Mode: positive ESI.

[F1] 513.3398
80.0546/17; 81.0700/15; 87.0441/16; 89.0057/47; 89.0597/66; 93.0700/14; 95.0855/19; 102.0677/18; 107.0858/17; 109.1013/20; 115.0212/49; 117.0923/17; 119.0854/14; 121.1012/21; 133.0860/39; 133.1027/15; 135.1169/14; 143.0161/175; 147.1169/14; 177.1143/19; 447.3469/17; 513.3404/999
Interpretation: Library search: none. Formula: undetermined. Small ions: 147.1169 C11H15+, 135.1169 C10H15+, 121.1012 C9H13+, 119.0854 C9H11+, 109.1013 C8H13+, 107.0858 C8H11+, 95.0855 C7H11+, 93.0700 C7H9+, 89.0597 C4H9O2+, 87.0441 C4H7O2+, 81.0700 C6H9+. tR 313 s.

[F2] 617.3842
81.0702/95 = C6H9+; 87.0443/94 = C4H7O2+; 89.0597/215; 95.0855/119 = C7H11+; 102.0678/83; 107.0855/77 = C8H11+; 109.1012/96 = C8H13+; 119.0857/89 = C9H11+; 121.0649/102 = C8H9O+; 121.1011/99 = C9H13+; 123.0441/458 = C7H7O2+; 133.0859/149; 133.1010/78 = C10H13+; 135.1167/74 = C10H15+; 145.1009/83 = C11H13+; 147.0441/999 = C9H7O2+; 165.0547/558 = C9H9O3+; 177.1145/87; 201.1639/111 = C15H21+; 205.1587/136 = C14H21O+; 279.2320/76 = C18H31O2+; 447.3470/93 = C28H47O4+
Interpretation: Best ion formula, uncertain: C39H53O6+. (p = 0.81). tR 303 s.

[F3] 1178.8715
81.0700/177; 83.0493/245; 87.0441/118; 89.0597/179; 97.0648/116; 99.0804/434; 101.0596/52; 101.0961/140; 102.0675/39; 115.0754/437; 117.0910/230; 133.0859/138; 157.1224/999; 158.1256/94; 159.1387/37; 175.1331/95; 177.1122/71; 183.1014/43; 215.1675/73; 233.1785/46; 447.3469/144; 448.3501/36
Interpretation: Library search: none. Formula: undetermined. Small ions: 89.0597 C4H9O2+, 87.0441 C4H7O2+, 81.0700 C6H9+. tR 364 s.

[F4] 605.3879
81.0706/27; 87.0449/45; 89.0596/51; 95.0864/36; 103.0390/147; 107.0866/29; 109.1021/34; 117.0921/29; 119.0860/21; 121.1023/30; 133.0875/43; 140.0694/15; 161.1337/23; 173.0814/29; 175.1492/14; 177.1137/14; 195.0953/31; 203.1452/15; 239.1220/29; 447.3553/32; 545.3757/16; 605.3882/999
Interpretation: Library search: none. Formula: undetermined. Small ions: 119.0860 C9H11+, 117.0921 C6H13O2+, 109.1021 C8H13+, 107.0866 C8H11+, 103.0390 C4H7O3+, 95.0864 C7H11+, 89.0596 C4H9O2+, 87.0449 C4H7O2+, 81.0706 C6H9+. tR 295 s.

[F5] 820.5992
81.0703/26; 87.0450/79 = C4H7O2+; 89.0597/999 = C4H9O2+; 101.0606/35; 103.0395/19; 107.0709/17; 115.0763/20; 117.0555/30; 117.0923/60; 121.1026/24; 124.0816/21; 133.0876/79; 146.0963/27; 147.1014/407 = C7H15O3+; 148.1059/19; 171.0443/19; 177.1144/66; 205.1440/113 = C10H21O4+; 447.3540/63; 481.2842/53; 731.8840/19; 800.8622/19
Interpretation: Ion C40H86NO15+, likely [M+NH4]+ of C40H82O15; structure open. (p = 0.85). tR 297 s.
Structure candidates for C40H82O15 [M+NH4]+, most likely first: CC(CO)OCC(C)OCC(C)OCC(C)OCC(C)OCC(C)OCC(C)OCC(C)OCC(C)OCC(C)OCC(C)OCC(C)OCCOCCO (in silico) 0.09; CC(O)COC(C)COC(C)COC(C)COC(C)COC(C)COC(C)COC(C)COC(C)COC(C)COC(C)COC(C)COCCOCCO (in silico) 0.03; other 0.88

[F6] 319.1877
81.0700/194 = C6H9+; 83.0492/352 = C5H7O+; 83.0857/140 = C6H11+; 84.0445/761 = C4H6NO+; 85.0648/70 = C5H9O+; 86.0601/268 = C4H8NO+; 95.0855/119 = C7H11+; 107.0855/268 = C8H11+; 109.1023/84; 112.0881/81; 115.0391/129 = C5H7O3+; 122.1090/368; 123.1168/999 = C9H15+; 124.1201/110; 125.0960/554 = C8H13O+; 139.1118/71 = C9H15O+; 140.1194/132; 170.1175/250 = C9H16NO2+; 282.2786/168; 283.2813/76; 300.2889/141; 301.2972/76
Interpretation: Ion C14H27N2O6+, likely [M+NH4]+ of C14H23NO6; structure open. Another ion of the same compound would help confirm this. (p = 0.75). tR 293 s.

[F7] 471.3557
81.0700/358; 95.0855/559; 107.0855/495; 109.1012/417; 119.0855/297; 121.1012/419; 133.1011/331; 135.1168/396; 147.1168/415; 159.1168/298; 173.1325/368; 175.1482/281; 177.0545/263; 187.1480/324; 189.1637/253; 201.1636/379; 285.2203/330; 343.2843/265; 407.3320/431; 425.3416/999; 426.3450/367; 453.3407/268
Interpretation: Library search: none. Formula: undetermined. Small ions: 173.1325 C13H17+, 159.1168 C12H15+, 147.1168 C11H15+, 135.1168 C10H15+, 133.1011 C10H13+, 121.1012 C9H13+, 119.0855 C9H11+, 109.1012 C8H13+, 107.0855 C8H11+, 95.0855 C7H11+, 81.0700 C6H9+. tR 309 s.

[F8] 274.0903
81.0707/279 = C6H9+; 83.0862/97 = C6H11+; 88.0766/212 = C4H10NO+; 93.0704/179 = C7H9+; 95.0865/271 = C7H11+; 96.0811/127 = C6H10N+; 105.0703/100 = C8H9+; 106.0872/199 = C4H12NO2+; 107.0865/205 = C8H11+; 109.1023/240 = C8H13+; 121.1020/142; 131.0868/85; 135.0815/87 = C9H11O+; 139.1355/999; 140.1449/244; 149.1340/104; 159.1177/146; 173.1341/84; 215.1449/79; 229.1615/83; 256.2674/206; 274.0924/84 = C9H17NNaO7+ (precursor)
Interpretation: Best ion formula, uncertain: C9H17NNaO7+. The call may need more than this one scan. (p = 0.57). tR 299 s.
Structure candidates for C9H17NO7 [M+Na]+, most likely first: CC(NC(C=O)C(O)C(O)C(O)CO)C(=O)O 0.44; other 0.56

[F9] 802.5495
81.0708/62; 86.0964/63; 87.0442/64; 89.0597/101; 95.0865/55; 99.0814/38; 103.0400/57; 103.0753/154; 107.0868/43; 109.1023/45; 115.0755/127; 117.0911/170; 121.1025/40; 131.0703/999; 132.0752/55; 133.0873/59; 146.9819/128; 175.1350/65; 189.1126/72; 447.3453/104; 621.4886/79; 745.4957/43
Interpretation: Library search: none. Formula: undetermined. Small ions: 95.0865 C7H11+, 89.0597 C4H9O2+, 87.0442 C4H7O2+, 86.0964 C5H12N+, 81.0708 C6H9+. tR 310 s.

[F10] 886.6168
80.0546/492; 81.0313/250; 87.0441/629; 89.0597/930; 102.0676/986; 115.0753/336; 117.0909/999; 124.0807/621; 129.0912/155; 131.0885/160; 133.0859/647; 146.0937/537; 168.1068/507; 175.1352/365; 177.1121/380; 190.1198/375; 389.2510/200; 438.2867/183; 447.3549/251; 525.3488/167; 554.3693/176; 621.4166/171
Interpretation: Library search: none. Formula: undetermined. Small ions: 89.0597 C4H9O2+, 87.0441 C4H7O2+. tR 418 s.

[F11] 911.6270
81.0707/7 = C6H9+; 89.0606/6 = C4H9O2+; 117.0923/6; 133.0869/5 = C6H13O3+; 911.6276/999 = C45H92NaO16+ (precursor)
Interpretation: [M+Na]+ of C45H92O16, probably CC(O)COC(C)COC(C)COC(C)COC(C)COC(C)COC(C)COC(C)COC(C)COC(C)COC(C)COC(C)COC(C)COC(C)COC(C)CO. Another ion of the same compound would help confirm this. (p = 0.72). tR 318 s.

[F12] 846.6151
81.0701/53 = C6H9+; 87.0441/77 = C4H7O2+; 89.0604/36; 93.0708/31; 95.0863/43 = C7H11+; 97.0648/255 = C6H9O+; 99.0804/54 = C6H11O+; 102.0685/34; 107.0867/38; 109.1022/42 = C8H13+; 115.0754/999 = C6H11O2+; 116.0788/66; 117.0910/649 = C6H13O2+; 121.1025/33; 133.0874/35; 173.1195/48; 175.1329/247 = C9H19O3+; 184.0756/50 = C12H10NO+; 233.1741/80 = C12H25O4+; 236.1533/38; 447.3467/127 = C28H47O4+; 448.3582/34
Interpretation: Best ion formula, uncertain: C42H88NO15+. (p = 0.65). tR 317 s.
Structure candidates for C42H84O15 [M+NH4]+, most likely first: CC(O)COC(C)COC(C)COC(C)COC(C)COC(C)COC(C)COC(C)COC(C)COC(C)COC(C)COC(C)COC(C)COCC1CO1 (in silico) 0.15; other 0.85

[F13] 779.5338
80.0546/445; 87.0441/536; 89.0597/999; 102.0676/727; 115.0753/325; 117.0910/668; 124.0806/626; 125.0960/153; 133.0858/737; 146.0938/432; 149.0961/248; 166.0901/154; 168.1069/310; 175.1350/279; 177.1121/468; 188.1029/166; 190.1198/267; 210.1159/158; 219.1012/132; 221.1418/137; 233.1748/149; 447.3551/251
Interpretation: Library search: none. Formula: undetermined. Small ions: 89.0597 C4H9O2+, 87.0441 C4H7O2+. tR 399 s.

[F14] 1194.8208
83.0493/94 = C5H7O+; 107.0491/208 = C7H7O+ hydroxybenzyl; 149.0596/115 = C9H9O2+; 163.1117/410 = C11H15O+; 203.1432/52 = C14H19O+; 205.1224/108 = C13H17O2+; 219.1743/999 = C15H23O+; 220.1777/147; 259.1682/53 = C17H23O2+; 415.1745/110 = C23H27O7+; 563.2272/528; 564.2304/202; 619.2897/264; 620.2929/109; 675.3524/226 = C40H51O9+; 676.3559/100; 729.2902/185 = C41H45O12+; 730.2953/78; 731.4146/212 = C44H59O9+; 732.4196/93; 785.3551/55 = C45H53O12+; 787.4772/46 = C48H67O9+
Interpretation: [M+NH4]+ of C73H108O12, probably Antioxidant 1010, CC(C)(C)c1cc(CCC(=O)OCC(COC(=O)CCc2cc(C(C)(C)C)c(O)c(C(C)(C)C)c2)(COC(=O)CCc2cc(C(C)(C)C)c(O)c(C(C)(C)C)c2)COC(=O)CCc2cc(C(C)(C)C)c(O)c(C(C)(C)C)c2)cc(C(C)(C)C)c1O. (p = 0.84). tR 411 s.
Structure candidates for C73H108O12 [M+NH4]+, most likely first: Antioxidant 1010, CC(C)(C)c1cc(CCC(=O)OCC(COC(=O)CCc2cc(C(C)(C)C)c(O)c(C(C)(C)C)c2)(COC(=O)CCc2cc(C(C)(C)C)c(O)c(C(C)(C)C)c2)COC(=O)CCc2cc(C(C)(C)C)c(O)c(C(C)(C)C)c2)cc(C(C)(C)C)c1O 0.84; other 0.16

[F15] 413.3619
81.0700/777 = C6H9+; 83.0856/851 = C6H11+; 85.1013/254 = C6H13+; 93.0700/194 = C7H9+; 95.0855/999 = C7H11+; 97.1012/799 = C7H13+; 107.0855/240 = C8H11+; 109.1012/756 = C8H13+; 111.0806/138 = C7H11O+; 111.1168/283 = C8H15+; 119.0855/294 = C9H11+; 121.1012/257 = C9H13+; 123.1168/396 = C9H15+; 125.0962/139 = C8H13O+; 135.1184/342; 137.1323/201 = C10H17+; 149.1326/242 = C11H17+; 163.1483/163 = C12H19+; 321.3146/203 = C22H41O+ loss of C3H8O3; 353.3409/141 = C23H45O2+ loss of C2H4O2; 395.3595/201; 413.3641/979 = C25H49O4+ (precursor)
Interpretation: Probably MG 22:1, C25H48O4, as [M+H]+. (p = 0.77). tR 341 s.

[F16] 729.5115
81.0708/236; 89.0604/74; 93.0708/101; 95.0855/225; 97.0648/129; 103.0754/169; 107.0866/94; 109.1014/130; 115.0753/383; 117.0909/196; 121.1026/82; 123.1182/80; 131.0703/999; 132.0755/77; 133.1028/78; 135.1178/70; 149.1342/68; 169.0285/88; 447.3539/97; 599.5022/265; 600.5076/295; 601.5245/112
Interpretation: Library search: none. Formula: undetermined. Small ions: 135.1178 C10H15+, 109.1014 C8H13+, 107.0866 C8H11+, 95.0855 C7H11+, 93.0708 C7H9+, 89.0604 C4H9O2+, 81.0708 C6H9+. tR 298 s.

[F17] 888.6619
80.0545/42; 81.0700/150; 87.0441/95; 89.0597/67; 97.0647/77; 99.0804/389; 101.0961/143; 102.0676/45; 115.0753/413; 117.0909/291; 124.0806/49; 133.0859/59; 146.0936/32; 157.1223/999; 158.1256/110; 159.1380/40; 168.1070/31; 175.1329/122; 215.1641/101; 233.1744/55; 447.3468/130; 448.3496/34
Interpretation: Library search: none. Formula: undetermined. Small ions: 89.0597 C4H9O2+, 87.0441 C4H7O2+, 81.0700 C6H9+. tR 339 s.

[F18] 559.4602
81.0700/293 = C6H9+; 83.0856/328 = C6H11+; 87.0441/149 = C4H7O2+; 89.0597/166; 95.0855/322 = C7H11+; 97.1012/490 = C7H13+; 103.0389/642 = C4H7O3+; 107.0855/146 = C8H11+; 109.1011/212 = C8H13+; 111.1168/284 = C8H15+; 121.1011/303 = C9H13+; 133.1011/192 = C10H13+; 135.1167/327 = C10H15+; 147.1167/210 = C11H15+; 161.1325/217 = C12H17+; 217.1951/741 = C16H25+; 235.2055/837 = C16H27O+; 236.2088/154; 253.2159/999 = C16H29O2+; 254.2194/195; 271.2264/408 = C16H31O3+; 447.3467/167
Interpretation: Best ion formula, uncertain: C32H63O7+. (p = 0.53). tR 313 s.
Structure candidates for C32H62O7 [M+H]+, most likely first: O=C(O)CCCCCCCCC(O)CCCCCCOC(=O)CCCCCCCCC(O)CCCCCCO 0.07; O=C(O)CCCCCCCCC(CCCCCCO)OC(=O)CCCCCCCCC(O)CCCCCCO 0.06; other 0.87

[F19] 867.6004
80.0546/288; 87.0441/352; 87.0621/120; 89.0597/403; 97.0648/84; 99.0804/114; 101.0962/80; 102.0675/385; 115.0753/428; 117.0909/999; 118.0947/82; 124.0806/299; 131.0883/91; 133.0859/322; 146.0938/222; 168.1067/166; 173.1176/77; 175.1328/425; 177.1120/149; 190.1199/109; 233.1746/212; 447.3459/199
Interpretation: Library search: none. Formula: undetermined. Small ions: 89.0597 C4H9O2+, 87.0441 C4H7O2+. tR 417 s.

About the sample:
Organism or sample type: Zea mays with Bacillus subtilis
Acquired on: Q-Exactive
Preparation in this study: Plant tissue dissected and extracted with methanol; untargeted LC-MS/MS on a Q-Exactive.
Material: corn plant tissue
Treatment: Bacillus subtilis inoculation
Extract: methanol
Dataset: Corn-Bacillus Interaction V
